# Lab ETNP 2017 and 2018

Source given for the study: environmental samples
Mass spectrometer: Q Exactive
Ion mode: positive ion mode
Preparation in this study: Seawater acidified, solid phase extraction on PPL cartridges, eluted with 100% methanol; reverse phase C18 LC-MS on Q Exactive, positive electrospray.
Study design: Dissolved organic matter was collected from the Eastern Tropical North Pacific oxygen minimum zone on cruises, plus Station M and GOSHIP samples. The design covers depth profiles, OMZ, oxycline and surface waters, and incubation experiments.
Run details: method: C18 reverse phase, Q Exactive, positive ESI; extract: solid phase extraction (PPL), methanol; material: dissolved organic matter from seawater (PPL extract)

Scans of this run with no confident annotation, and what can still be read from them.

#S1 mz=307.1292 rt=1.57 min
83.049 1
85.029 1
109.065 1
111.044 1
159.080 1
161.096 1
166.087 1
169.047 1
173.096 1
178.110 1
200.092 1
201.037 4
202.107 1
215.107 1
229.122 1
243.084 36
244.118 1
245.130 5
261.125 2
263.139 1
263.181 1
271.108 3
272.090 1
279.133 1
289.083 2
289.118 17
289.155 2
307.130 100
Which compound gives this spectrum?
Ion formula C15H19N2O5+; adduct and structure open. A better scan would help confirm this.

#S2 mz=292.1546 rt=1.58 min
98.060 1 C5H8NO+
99.044 1 C5H7O2+
111.044 1 C6H7O2+
122.060 1 C7H8NO+
123.081 1 C8H11O+
160.096 1 C7H14NO3+
162.091 1 C10H12NO+
180.102 1 C10H14NO2+
190.124 1
193.086 1 C11H13O3+ (loss of C5H9NO)
204.102 1 C12H14NO2+ (loss of C4H8O2)
205.095 1
206.119 1
228.103 1 C14H14NO2+ (loss of C2H8O2)
228.139 1 C15H18NO+ (loss of CH2O2 + H2O)
228.161 1
230.155 1 C15H20NO+ (loss of CH2O3)
232.134 2 C14H18NO2+ (loss of C2H4O2)
240.052 1
246.087 1
246.113 1 C14H16NO3+ (loss of C2H6O)
246.149 1 C15H20NO2+ (loss of CH2O2)
247.143 1
248.129 1 C14H18NO3+ (loss of C2H4O)
274.110 2
274.145 4
275.141 1
292.156 100 C16H22NO4+ (precursor)
Annotation?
Likely formula C16H21NO4 ([M+H]+, ion C16H22NO4+).

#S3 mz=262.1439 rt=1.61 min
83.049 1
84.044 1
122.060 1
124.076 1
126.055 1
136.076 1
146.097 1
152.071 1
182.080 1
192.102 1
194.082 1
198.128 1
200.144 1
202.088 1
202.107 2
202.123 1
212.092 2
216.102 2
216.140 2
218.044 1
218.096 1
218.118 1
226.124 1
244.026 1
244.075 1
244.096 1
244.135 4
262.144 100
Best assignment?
Ion formula C15H20NO3+; adduct and structure open.

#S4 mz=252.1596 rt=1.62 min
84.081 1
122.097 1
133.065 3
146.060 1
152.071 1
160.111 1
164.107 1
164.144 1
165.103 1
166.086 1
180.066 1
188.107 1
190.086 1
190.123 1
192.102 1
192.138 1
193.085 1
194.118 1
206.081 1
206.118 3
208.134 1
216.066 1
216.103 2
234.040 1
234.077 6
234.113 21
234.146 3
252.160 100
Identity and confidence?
Ion formula probably C14H22NO3+.

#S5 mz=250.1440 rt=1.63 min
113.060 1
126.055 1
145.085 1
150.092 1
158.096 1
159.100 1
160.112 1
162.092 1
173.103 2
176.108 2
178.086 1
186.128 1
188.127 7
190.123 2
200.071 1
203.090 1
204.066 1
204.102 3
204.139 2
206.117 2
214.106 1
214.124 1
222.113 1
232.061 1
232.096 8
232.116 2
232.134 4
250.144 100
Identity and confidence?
Ion formula probably C14H20NO3+.

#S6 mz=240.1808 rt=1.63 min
82.065 3
89.060 52 C4H9O2+
100.076 4
105.070 3
107.070 5 C4H11O3+
124.076 3
133.086 29
150.092 3
151.097 7 C6H15O4+ (loss of C4H11NO)
152.070 3
176.070 3
176.107 3
177.112 7 C8H17O4+ (loss of C2H9NO)
178.087 4
180.101 3
180.138 3
194.081 8
194.118 3
194.155 3
195.123 100 C8H19O5+ (loss of C2H7N)
204.066 6
204.102 3
204.139 4
208.025 4
208.060 3
222.076 22
222.112 11
222.148 15
Annotation?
Likely formula C10H22O5 ([M+NH4]+, ion C10H26NO5+). Likely class: Organooxygen compounds. A better scan would help confirm this.
Candidates for C10H22O5 [M+NH4]+, with the chance of each: 3,6,9,12-Tetraoxatetradecan-1-ol, CCOCCOCCOCCOCCO: 39% | not listed: 61%

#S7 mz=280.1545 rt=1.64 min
84.081 1 C5H10N+
95.049 1 C6H7O+
120.081 2 C8H10N+
124.076 1 C7H10NO+
176.107 1 C11H14NO+
178.086 1 C10H12NO2+
182.118 2 C10H16NO2+ (loss of C5H6O2)
190.122 1 C12H16NO+ (loss of C3H6O3)
192.101 1 C11H14NO2+ (loss of C4H8O2)
194.118 2 C11H16NO2+ (loss of C4H6O2)
206.117 1 C12H16NO2+ (loss of C3H6O2)
216.102 1 C13H14NO2+ (loss of C2H8O2)
218.118 1 C13H16NO2+ (loss of C2H6O2)
218.154 1 C14H20NO+ (loss of CH2O3)
219.057 2
220.061 4
220.097 1 C12H14NO3+ (loss of C3H8O)
220.132 2
221.127 1
234.113 2 C13H16NO3+ (loss of C2H6O)
234.149 3 C14H20NO2+ (loss of CH2O2)
244.098 1
244.134 1 C15H18NO2+ (loss of 2 H2O)
262.070 1
262.109 3
262.145 2
263.101 1
280.155 100 C15H22NO4+ (precursor)
Identity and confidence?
Ion formula C15H22NO4+; adduct and structure open.

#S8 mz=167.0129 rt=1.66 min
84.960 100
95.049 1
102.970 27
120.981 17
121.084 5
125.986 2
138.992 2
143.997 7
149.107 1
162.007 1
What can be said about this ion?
Reads as inorganic or metal-containing ion.

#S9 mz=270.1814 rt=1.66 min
91.868 2
96.081 1
99.092 7 C5H11N2+
100.076 15 C5H10NO+
108.081 1 C7H10N+
110.060 2 C6H8NO+
116.071 1 C5H10NO2+
126.092 3 C7H12NO+
128.071 2 C6H10NO2+
134.097 1
140.071 2 C7H10NO2+
140.106 1
141.102 17 C7H13N2O+
142.086 2 C7H12NO2+
154.087 1
156.102 1
171.113 33 C8H15N2O2+ (loss of C5H9NO)
178.086 1
206.081 3
207.066 1
210.076 2
210.149 1 C12H20NO2+ (loss of CH4N2O)
211.144 1
224.092 2
252.088 3
252.124 2
252.160 3
270.183 100 C13H24N3O3+ (precursor)
Best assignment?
Ion formula probably C13H24N3O3+.

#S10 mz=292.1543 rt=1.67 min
96.081 2 C6H10N+
98.060 1 C5H8NO+
111.044 1 C6H7O2+
112.075 1 C6H10NO+
116.852 1
140.072 1
162.092 1 C10H12NO+
176.107 1 C11H14NO+
177.054 1 C10H9O3+
178.087 1 C10H12NO2+
180.102 1 C10H14NO2+
188.107 1 C12H14NO+
192.103 1
202.087 1 C12H12NO2+ (loss of C4H10O2)
204.103 1 C12H14NO2+ (loss of C4H8O2)
206.119 1
228.138 1 C15H18NO+ (loss of CH2O2 + H2O)
228.159 1
230.155 1 C15H20NO+ (loss of CH2O3)
232.134 1 C14H18NO2+ (loss of C2H4O2)
246.112 2 C14H16NO3+ (loss of C2H6O)
246.150 1 C15H20NO2+ (loss of CH2O2)
256.133 1 C16H18NO2+ (loss of 2 H2O)
257.066 1
274.111 2
274.145 8 C16H20NO3+ (loss of H2O)
275.145 1
292.156 100 C16H22NO4+ (precursor)
What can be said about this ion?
Likely formula C16H21NO4 ([M+H]+, ion C16H22NO4+).
Candidates for C16H21NO4 [M+H]+, with the chance of each: O=C1CC2CC3C(=O)C4(O)N5CCCC13C4(C2)C(O)CC5: 7% | O=C1C=C2C(O)(CCCN3CCC4=CCC(O)CC423)CO1: 3% | not listed: 90%

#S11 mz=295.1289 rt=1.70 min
91.054 2 C7H7+
95.049 3 C6H7O+
109.065 2 C7H9O+
111.045 2 C6H7O2+
120.081 17 C8H10N+
122.072 3
123.080 4 C8H11O+
143.085 2
152.071 3 C8H10NO2+
175.075 2 C11H11O2+
207.114 2
215.119 3
218.081 2 C12H12NO3+ (loss of C2H7NO2)
231.113 5 C13H15N2O2+ (loss of CH2O2 + H2O)
232.097 4 C13H14NO3+ (loss of CH5NO2)
233.129 7 C13H17N2O2+ (loss of CH2O3)
234.112 4 C13H16NO3+ (loss of CH3NO2)
235.109 2
249.088 3
249.123 9 C13H17N2O3+ (loss of CH2O2)
259.109 9 C14H15N2O3+ (loss of 2 H2O)
260.093 3
277.083 7
277.119 35 C14H17N2O4+ (loss of H2O)
277.152 4
278.104 6
278.248 10
295.130 100 C14H19N2O5+ (precursor)
What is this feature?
Likely formula C14H18N2O5 ([M+H]+, ion C14H19N2O5+).

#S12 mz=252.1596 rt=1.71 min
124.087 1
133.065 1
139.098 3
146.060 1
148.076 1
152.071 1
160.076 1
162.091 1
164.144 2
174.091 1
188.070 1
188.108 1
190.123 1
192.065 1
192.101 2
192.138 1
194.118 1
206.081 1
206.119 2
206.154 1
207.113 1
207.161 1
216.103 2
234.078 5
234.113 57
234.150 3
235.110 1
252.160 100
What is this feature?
Ion formula probably C14H22NO3+.

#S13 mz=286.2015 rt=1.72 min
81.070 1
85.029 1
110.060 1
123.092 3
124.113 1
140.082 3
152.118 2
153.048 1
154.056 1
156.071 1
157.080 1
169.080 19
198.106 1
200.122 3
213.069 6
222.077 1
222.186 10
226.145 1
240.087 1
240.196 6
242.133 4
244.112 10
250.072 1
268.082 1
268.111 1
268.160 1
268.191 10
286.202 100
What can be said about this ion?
Ion formula probably C15H28NO4+.

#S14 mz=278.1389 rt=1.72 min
84.081 1 C5H10N+
95.049 1 C6H7O+
99.044 1 C5H7O2+
100.075 1 C5H10NO+
110.060 1 C6H8NO+
112.076 1 C6H10NO+
126.055 2 C6H8NO2+
146.097 1 C10H12N+
160.112 1 C11H14N+
162.091 1 C10H12NO+
168.065 1 C8H10NO3+
174.128 1 C12H16N+
200.072 1 C12H10NO2+ (loss of C3H10O2)
216.139 2 C14H18NO+ (loss of CH2O3)
218.117 1 C13H16NO2+ (loss of C2H4O2)
232.097 1 C13H14NO3+ (loss of C2H6O)
232.134 2 C14H18NO2+ (loss of CH2O2)
234.149 2 C14H20NO2+ (loss of CO2)
242.118 1 C15H16NO2+ (loss of 2 H2O)
243.085 2
247.134 1
257.815 1
260.090 4
260.130 6
260.166 2
261.087 1
261.126 2
278.140 100 C15H20NO4+ (precursor)
Annotation?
Ion formula C15H20NO4+; adduct and structure open.

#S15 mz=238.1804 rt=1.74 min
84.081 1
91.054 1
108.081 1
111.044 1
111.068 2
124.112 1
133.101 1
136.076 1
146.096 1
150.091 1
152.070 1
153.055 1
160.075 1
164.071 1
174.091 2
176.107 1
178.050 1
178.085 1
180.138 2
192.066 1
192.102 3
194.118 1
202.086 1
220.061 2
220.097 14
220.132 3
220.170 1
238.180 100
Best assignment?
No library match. No confident formula. Fragments with one fitting formula: 150.091 C9H12NO+, 124.112 C8H14N+, 84.081 C5H10N+.

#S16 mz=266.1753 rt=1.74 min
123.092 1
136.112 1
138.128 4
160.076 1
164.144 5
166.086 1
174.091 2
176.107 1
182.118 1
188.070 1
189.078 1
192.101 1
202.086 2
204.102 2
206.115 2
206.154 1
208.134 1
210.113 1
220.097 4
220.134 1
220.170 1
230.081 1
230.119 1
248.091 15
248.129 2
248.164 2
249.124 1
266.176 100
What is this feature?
Ion formula C15H24NO3+; adduct and structure open. A better scan would help confirm this.

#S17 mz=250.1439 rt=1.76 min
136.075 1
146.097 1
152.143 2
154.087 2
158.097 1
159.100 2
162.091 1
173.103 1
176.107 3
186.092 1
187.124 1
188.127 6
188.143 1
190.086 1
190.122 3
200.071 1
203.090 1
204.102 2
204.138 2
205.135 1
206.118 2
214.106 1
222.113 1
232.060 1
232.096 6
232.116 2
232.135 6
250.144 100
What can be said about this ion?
Ion formula probably C14H20NO3+.

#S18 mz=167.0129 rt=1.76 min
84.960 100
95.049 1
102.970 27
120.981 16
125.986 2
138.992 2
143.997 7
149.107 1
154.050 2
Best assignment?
Reads as inorganic or metal-containing ion.

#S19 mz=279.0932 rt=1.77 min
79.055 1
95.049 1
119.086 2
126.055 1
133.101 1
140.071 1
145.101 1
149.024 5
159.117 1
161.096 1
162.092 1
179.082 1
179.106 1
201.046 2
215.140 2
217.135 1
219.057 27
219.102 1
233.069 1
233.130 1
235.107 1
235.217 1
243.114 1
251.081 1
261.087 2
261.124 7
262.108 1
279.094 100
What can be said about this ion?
Ion formula probably C18H16OP+.
